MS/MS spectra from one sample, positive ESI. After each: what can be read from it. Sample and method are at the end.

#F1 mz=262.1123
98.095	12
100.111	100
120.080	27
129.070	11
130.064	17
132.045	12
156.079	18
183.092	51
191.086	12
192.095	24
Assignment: By mass alone: 100.111 C6H14N+, 98.095 C6H12N+. No confident formula. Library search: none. Elutes at 3.6 min.

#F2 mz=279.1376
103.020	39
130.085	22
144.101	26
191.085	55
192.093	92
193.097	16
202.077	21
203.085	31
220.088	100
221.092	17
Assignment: Candidate ion formulas, none certain: C11H23N2O4S+, score 0.28. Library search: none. Elutes at 3.6 min.

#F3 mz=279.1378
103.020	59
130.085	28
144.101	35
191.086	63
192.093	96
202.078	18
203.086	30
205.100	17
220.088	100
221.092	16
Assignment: Candidate ion formulas, none certain: C11H23N2O4S+, score 0.51. If right, neutral C11H22N2O4S, [M+H]+. Assuming C11H23N2O4S+: assigned ions: 205.100 C8H17N2O2S+, 203.086 C8H15N2O2S+, 191.086 C7H15N2O2S+, 144.101 C7H14NO2+, 130.085 C6H12NO2+, 103.020 C4H7OS+. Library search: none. Elutes at 3.6 min.

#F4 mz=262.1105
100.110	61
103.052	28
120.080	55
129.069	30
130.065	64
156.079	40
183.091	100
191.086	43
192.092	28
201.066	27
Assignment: By mass alone: 100.110 C6H14N+. No confident formula. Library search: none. Elutes at 3.6 min.

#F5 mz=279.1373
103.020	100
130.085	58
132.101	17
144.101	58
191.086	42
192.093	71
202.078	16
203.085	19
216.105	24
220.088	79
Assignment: Candidate ion formulas, none certain: C11H23N2O4S+, score 0.66. If right, neutral C11H22N2O4S, [M+H]+. Assuming C11H23N2O4S+: fragment formulas: 216.105 C10H18NO2S+, 203.085 C8H15N2O2S+, 191.086 C7H15N2O2S+, 144.101 C7H14NO2+, 132.101 C6H14NO2+, 130.085 C6H12NO2+, 103.020 C4H7OS+. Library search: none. Elutes at 3.7 min.

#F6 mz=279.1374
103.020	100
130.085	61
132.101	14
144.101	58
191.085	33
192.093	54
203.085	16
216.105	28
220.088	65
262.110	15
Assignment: Precursor loses NH3 to 262.110. Candidate ion formulas, none certain: C11H23N2O4S+, score 0.67. If right, neutral C11H22N2O4S, [M+H]+. Assuming C11H23N2O4S+: peaks explained: 262.110 C11H20NO4S+, 216.105 C10H18NO2S+, 203.085 C8H15N2O2S+, 191.085 C7H15N2O2S+, 144.101 C7H14NO2+, 132.101 C6H14NO2+, 130.085 C6H12NO2+, 103.020 C4H7OS+. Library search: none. Elutes at 3.7 min.

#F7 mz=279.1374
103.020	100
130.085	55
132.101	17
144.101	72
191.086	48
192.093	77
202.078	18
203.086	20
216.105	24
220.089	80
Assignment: Candidate ion formulas, none certain: C11H23N2O4S+, score 0.66. If right, neutral C11H22N2O4S, [M+H]+. Assuming C11H23N2O4S+: assigned ions: 216.105 C10H18NO2S+, 203.086 C8H15N2O2S+, 191.086 C7H15N2O2S+, 144.101 C7H14NO2+, 132.101 C6H14NO2+, 130.085 C6H12NO2+, 103.020 C4H7OS+. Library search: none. Elutes at 3.7 min.

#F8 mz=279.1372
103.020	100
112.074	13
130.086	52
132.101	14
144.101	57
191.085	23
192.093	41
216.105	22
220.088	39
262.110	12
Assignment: Precursor loses NH3 to 262.110. Candidate ion formulas, none certain: C11H23N2O4S+, score 0.45. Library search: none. Elutes at 3.8 min.

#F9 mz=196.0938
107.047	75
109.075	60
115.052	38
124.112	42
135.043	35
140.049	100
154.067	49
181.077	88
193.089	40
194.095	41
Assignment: Composition C8H15NNaO3+; not identified further. This ion alone may not settle the call. Some main peaks are unassigned, so the spectrum may be mixed. Elutes at 3.8 min.

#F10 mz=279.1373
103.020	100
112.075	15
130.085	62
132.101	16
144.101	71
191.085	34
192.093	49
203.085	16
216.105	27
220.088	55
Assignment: Candidate ion formulas, none certain: C11H23N2O4S+, score 0.66. If right, neutral C11H22N2O4S, [M+H]+. Assuming C11H23N2O4S+: assigned ions: 216.105 C10H18NO2S+, 203.085 C8H15N2O2S+, 191.085 C7H15N2O2S+, 144.101 C7H14NO2+, 132.101 C6H14NO2+, 130.085 C6H12NO2+, 112.075 C6H10NO+, 103.020 C4H7OS+. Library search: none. Elutes at 3.8 min.

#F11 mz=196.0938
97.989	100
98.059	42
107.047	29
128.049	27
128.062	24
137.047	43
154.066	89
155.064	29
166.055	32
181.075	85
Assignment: Best ion formula, uncertain: C8H15NNaO3+. This ion alone may not settle the call. Some main peaks are unassigned, so the spectrum may be mixed. Elutes at 4.0 min.

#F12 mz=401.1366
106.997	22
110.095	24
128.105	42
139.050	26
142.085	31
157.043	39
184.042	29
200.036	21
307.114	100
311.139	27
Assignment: Candidate ion formulas, none certain: C17H25N2O7S+, score 0.22. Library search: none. Elutes at 4.0 min.

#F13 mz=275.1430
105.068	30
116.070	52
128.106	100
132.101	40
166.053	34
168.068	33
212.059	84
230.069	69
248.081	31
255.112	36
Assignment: By mass alone: 116.070 C5H10NO2+. No confident formula. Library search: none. Elutes at 4.0 min.

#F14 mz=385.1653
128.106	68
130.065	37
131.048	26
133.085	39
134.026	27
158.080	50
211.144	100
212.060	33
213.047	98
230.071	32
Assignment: By mass alone: 130.065 C9H8N+. No confident formula. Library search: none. Elutes at 4.1 min.

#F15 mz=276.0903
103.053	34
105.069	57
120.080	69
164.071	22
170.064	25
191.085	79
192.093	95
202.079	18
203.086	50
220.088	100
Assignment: No confident formula. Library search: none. Elutes at 4.2 min.

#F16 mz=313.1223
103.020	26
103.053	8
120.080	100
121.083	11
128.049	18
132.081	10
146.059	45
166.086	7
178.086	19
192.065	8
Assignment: Likely formula C14H20N2O4S ([M+H]+, ion C14H21N2O4S+). Estimated probability 0.78. Elutes at 4.2 min.
Annotated peaks: 192.065 C10H10NO3+; 178.086 C10H12NO2+; 166.086 C9H12NO2+; 146.059 C9H8NO+; 132.081 C9H10N+; 128.049 C9H6N+; 120.080 C8H10N+; 103.053 C8H7+; 103.020 C4H7OS+
Candidates for C14H20N2O4S [M+H]+, with the chance of each: 10% CSCC(N)C(O)C(=O)NC(Cc1ccccc1)C(=O)O (in silico); 90% other

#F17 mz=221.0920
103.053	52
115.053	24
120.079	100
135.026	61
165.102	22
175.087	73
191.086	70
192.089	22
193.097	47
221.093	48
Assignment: Precursor loses CO to 193.097, CH2O2 to 175.087. No confident formula. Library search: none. Elutes at 4.2 min.

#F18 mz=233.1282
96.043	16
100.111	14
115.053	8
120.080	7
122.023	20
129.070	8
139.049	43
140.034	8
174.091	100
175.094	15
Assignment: Best ion formula, uncertain: C13H17N2O2+. A better scan would help confirm this. Estimated probability 0.79. Elutes at 4.2 min.
Annotated peaks: 174.091 C11H12NO+; 139.049 C6H7N2O2+; 129.070 C10H9+; 122.023 C6H4NO2+; 120.080 C8H10N+; 115.053 C9H7+; 96.043 C5H6NO+

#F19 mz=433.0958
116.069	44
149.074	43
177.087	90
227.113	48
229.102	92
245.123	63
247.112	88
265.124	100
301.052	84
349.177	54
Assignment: Precursor loses C5H8O4 to 301.052. By mass alone: 116.069 C5H10NO2+. No confident formula. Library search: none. Elutes at 4.3 min.

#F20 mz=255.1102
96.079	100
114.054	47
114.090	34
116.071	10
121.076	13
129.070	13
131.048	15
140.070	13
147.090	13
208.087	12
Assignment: Candidate ion formulas, none certain: C15H15N2O2+, score 0.63. If right, neutral C15H14N2O2, [M+H]+. Assuming C15H15N2O2+: peaks explained: 147.090 C9H11N2+, 140.070 C7H10NO2+, 131.048 C9H7O+, 129.070 C10H9+, 121.076 C7H9N2+, 116.071 C5H10NO2+, 114.054 C5H8NO2+, 96.079 C6H10N+. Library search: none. Elutes at 4.3 min.

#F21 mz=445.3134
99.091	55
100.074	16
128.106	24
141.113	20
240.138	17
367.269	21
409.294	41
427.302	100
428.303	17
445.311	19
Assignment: Best ion formula, uncertain: C20H41N6O5+. This ion alone may not settle the call. Estimated probability 0.77. Elutes at 4.6 min.
Annotated peaks: 445.311 precursor; 427.302 C20H39N6O4+; 409.294 C20H37N6O3+; 367.269 C19H35N4O3+; 240.138 C16H18NO+; 141.113 C6H13N4+; 128.106 C7H14NO+; 100.074 C5H10NO+; 99.091 C5H11N2+

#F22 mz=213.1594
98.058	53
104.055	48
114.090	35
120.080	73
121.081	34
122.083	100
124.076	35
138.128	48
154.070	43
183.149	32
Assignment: Precursor loses CH2O to 183.149, C2H5NO2 to 138.128. By mass alone: 138.128 C9H16N+. Candidate ion formulas, none certain: C11H21N2O2+, score 0.21. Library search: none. Elutes at 4.7 min.

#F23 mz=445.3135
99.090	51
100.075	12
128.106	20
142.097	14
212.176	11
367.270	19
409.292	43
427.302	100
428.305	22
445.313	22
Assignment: Best ion formula, uncertain: C20H41N6O5+. This ion alone may not settle the call. Estimated probability 0.89. Elutes at 4.7 min.
Annotated peaks: 445.313 precursor; 427.302 C20H39N6O4+; 409.292 C20H37N6O3+; 367.270 C19H35N4O3+; 212.176 C11H22N3O+; 142.097 C6H12N3O+; 128.106 C7H14NO+; 100.075 C5H10NO+; 99.090 C5H11N2+

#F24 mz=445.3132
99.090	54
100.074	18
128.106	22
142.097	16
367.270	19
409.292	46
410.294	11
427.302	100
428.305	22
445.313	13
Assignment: Best ion formula, uncertain: C20H41N6O5+. This ion alone may not settle the call. Estimated probability 0.87. Elutes at 4.9 min.
Annotated peaks: 445.313 precursor; 427.302 C20H39N6O4+; 409.292 C20H37N6O3+; 367.270 C19H35N4O3+; 142.097 C6H12N3O+; 128.106 C7H14NO+; 100.074 C5H10NO+; 99.090 C5H11N2+

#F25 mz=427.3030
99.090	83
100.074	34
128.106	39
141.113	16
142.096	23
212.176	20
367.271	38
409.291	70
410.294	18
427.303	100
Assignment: [M+H]+ of C20H38N6O4; probably leupeptin, CC(=O)NC(CC(C)C)C(=O)NC(CC(C)C)C(=O)NC(C=O)CCCNC(=N)N or a near isomer. Class: Carboxylic acids and derivatives. Estimated probability 0.79. Elutes at 4.9 min.
Annotated peaks: 427.303 precursor; 409.291 C20H37N6O3+; 367.271 C19H35N4O3+; 142.096 C6H12N3O+; 141.113 C6H13N4+; 128.106 C7H14NO+; 100.074 C5H10NO+; 99.090 C5H11N2+
Candidates for C20H38N6O4 [M+H]+, with the chance of each: 24% leupeptin, CC(=O)NC(CC(C)C)C(=O)NC(CC(C)C)C(=O)NC(C=O)CCCNC(=N)N; 3% Acetyl-leucyl-isoleucyl-argininal, CCC(C)C(NC(=O)C(CC(C)C)NC(C)=O)C(=O)NC(C=O)CCCNC(=N)N; 73% other

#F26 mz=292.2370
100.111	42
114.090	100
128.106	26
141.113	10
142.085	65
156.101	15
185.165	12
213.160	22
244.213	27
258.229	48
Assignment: By mass alone: 100.111 C6H14N+. No confident formula. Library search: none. Elutes at 5.0 min.

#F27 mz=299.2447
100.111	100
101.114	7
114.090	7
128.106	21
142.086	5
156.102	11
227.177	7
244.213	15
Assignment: By mass alone: 100.111 C6H14N+. Candidate ion formulas, none certain: C20H31N2+, score 0.18. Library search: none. Elutes at 5.0 min.

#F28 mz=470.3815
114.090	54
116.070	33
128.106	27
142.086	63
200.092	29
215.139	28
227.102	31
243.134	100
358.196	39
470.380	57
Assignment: By mass alone: 116.070 C5H10NO2+. No confident formula. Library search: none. Elutes at 5.0 min.

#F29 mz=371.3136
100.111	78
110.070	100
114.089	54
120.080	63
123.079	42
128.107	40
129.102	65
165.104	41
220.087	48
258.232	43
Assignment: By mass alone: 100.111 C6H14N+. No confident formula. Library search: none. Elutes at 5.0 min.

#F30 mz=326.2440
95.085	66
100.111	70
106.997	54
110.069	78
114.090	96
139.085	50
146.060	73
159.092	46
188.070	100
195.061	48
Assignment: By mass alone: 100.111 C6H14N+. No confident formula. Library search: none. Elutes at 5.1 min.

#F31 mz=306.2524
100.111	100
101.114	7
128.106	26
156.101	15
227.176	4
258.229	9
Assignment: Candidate ion formulas, none certain: C18H32N3O+, score 0.58. If right, neutral C18H31N3O, [M+H]+. Assuming C18H32N3O+: main product ions: 227.176 C17H23+, 128.106 C7H14NO+, 100.111 C6H14N+. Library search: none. Elutes at 5.3 min.

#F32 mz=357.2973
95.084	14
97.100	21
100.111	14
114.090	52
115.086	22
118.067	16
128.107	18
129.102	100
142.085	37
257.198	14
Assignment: By mass alone: 115.086 C5H11N2O+, 100.111 C6H14N+, 97.100 C7H13+. No confident formula. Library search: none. Elutes at 5.4 min.

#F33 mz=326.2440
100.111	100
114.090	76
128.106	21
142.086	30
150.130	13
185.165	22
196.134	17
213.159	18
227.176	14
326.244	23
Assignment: By mass alone: 100.111 C6H14N+. Candidate ion formulas, none certain: C15H37NO4P+, score 0.14. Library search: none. Elutes at 5.4 min.

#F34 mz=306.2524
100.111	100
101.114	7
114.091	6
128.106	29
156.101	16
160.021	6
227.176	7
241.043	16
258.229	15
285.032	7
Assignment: By mass alone: 100.111 C6H14N+. Candidate ion formulas, none certain: C18H32N3O+, score 0.14. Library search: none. Elutes at 5.4 min.

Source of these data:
Organism: Photorhabdus or Xenorhabdus
Mass spectrometer: impact
Preparation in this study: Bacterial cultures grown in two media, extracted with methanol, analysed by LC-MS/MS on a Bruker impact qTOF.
Material: bacterial culture extract
Method: Bruker impact qTOF LC-MS/MS
Extract: methanol
Data set: PhotoXeno Thai screen
Accession: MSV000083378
